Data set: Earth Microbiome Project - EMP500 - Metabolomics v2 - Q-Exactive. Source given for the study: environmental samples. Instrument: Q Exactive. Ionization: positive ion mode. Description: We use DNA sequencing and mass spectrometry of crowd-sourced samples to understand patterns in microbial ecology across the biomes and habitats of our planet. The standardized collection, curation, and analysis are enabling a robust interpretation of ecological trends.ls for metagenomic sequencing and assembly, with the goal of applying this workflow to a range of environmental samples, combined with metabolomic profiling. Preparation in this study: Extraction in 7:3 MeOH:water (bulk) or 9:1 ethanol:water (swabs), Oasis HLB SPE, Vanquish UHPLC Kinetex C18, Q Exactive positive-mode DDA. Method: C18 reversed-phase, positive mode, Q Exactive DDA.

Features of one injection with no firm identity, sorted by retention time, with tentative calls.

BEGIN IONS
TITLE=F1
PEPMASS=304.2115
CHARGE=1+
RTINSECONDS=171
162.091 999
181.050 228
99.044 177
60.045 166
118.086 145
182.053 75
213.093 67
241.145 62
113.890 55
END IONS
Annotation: Likely the lipid CAR 8:0;O (C15H29NO5, [M+H]+). This scan alone may not settle the call. Estimated probability 0.73.
Annotated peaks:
m/z 60.045 C2H6NO+
m/z 99.044 C5H7O2+
m/z 118.086 C5H12NO2+
m/z 162.091 C10H12NO+

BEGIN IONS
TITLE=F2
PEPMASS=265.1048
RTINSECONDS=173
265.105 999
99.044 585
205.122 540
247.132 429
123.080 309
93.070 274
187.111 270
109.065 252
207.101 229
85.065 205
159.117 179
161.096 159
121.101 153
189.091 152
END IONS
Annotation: Likely formula C12H18O5 ([M+Na]+, ion C12H18NaO5+). Estimated probability 0.80.
Annotated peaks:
m/z 85.065 C5H9O+
m/z 93.070 C7H9+
m/z 99.044 C5H7O2+
m/z 109.065 C7H9O+
m/z 121.101 C9H13+
m/z 123.080 C8H11O+
m/z 161.096 C11H13O+
m/z 189.091 C12H13O2+
m/z 207.101 C12H15O3+
m/z 265.105 C12H18NaO5+ precursor

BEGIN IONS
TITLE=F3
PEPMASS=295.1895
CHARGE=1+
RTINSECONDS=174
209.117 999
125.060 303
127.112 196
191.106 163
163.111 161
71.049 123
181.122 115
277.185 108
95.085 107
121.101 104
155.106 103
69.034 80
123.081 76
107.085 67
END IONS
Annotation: Likely formula C17H26O4 ([M+H]+, ion C17H27O4+). Estimated probability 0.86.
Annotated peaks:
m/z 69.034 C4H5O+
m/z 71.049 C4H7O+
m/z 95.085 C7H11+
m/z 107.085 C8H11+
m/z 121.101 C9H13+
m/z 123.081 C8H11O+
m/z 125.060 C7H9O2+
m/z 127.112 C8H15O+
m/z 155.106 C9H15O2+
m/z 163.111 C11H15O+
m/z 181.122 C11H17O2+
m/z 191.106 C12H15O2+
m/z 209.117 C12H17O3+

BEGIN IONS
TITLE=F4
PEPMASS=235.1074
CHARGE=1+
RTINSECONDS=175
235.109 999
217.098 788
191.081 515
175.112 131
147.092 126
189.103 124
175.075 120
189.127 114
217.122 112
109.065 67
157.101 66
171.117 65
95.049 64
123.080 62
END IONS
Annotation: Candidate ion formulas, none certain: C12H15N2O3+ (67% of fragment height). If right, neutral C12H14N2O3, [M+H]+. Assuming C12H15N2O3+: assigned ions: 217.098 C12H13N2O2+, 191.081 C10H11N2O2+, 175.075 C11H11O2+, 147.092 C9H11N2+, 123.080 C8H11O+, 109.065 C7H9O+, 95.049 C6H7O+. Precursor loses H2O to 217.098.

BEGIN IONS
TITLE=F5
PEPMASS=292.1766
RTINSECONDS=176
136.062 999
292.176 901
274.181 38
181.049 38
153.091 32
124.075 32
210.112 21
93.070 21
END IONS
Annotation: Likely formula C14H21N5O2 ([M+H]+, ion C14H22N5O2+). This scan alone may not settle the call. Estimated probability 0.82.
Annotated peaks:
m/z 136.062 C5H6N5+
m/z 292.176 C14H22N5O2+ precursor

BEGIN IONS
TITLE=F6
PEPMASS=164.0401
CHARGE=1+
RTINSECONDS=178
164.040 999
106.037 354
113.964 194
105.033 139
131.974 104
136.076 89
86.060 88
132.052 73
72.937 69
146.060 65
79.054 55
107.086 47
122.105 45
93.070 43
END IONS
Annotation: Unassigned.

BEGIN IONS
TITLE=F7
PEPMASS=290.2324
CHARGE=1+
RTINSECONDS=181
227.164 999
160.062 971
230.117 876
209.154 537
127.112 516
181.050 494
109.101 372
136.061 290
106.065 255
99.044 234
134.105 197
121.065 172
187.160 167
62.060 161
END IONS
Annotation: Best ion formula, uncertain: C15H32NO4+. Estimated probability 0.69.
Chance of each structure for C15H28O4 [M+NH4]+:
Diethyl undecanedioate, CCOC(=O)CCCCCCCCCC(=O)OCC (0.10)
not listed (0.90)
Annotated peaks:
m/z 62.060 C2H8NO+
m/z 99.044 C5H7O2+
m/z 106.065 C7H8N+
m/z 109.101 C8H13+
m/z 121.065 C8H9O+
m/z 127.112 C8H15O+
m/z 136.061 C4H10NO4+
m/z 209.154 C13H21O2+
m/z 227.164 C13H23O3+

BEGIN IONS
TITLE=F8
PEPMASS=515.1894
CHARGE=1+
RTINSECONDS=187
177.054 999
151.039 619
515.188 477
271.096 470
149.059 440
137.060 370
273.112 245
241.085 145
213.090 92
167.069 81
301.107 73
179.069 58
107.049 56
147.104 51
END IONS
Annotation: Tentatively COc1cc(C(CO)C(=O)c2ccc(OC(CO)C(O)c3ccc(O)c(OC)c3)c(OC)c2)ccc1O or a related isomer (C27H30O10, [M+H]+). Estimated probability 0.50.
Chance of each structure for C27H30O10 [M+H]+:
COc1cc(C(CO)C(=O)c2ccc(OC(CO)C(O)c3ccc(O)c(OC)c3)c(OC)c2)ccc1O (0.34)
not listed (0.66)
Annotated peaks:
m/z 107.049 C7H7O+
m/z 137.060 C8H9O2+
m/z 149.059 C9H9O2+
m/z 151.039 C8H7O3+
m/z 167.069 C9H11O3+
m/z 177.054 C10H9O3+
m/z 179.069 C10H11O3+
m/z 213.090 C14H13O2+
m/z 241.085 C15H13O3+
m/z 271.096 C16H15O4+
m/z 273.112 C16H17O4+
m/z 301.107 C17H17O5+
m/z 515.188 C27H31O10+ precursor
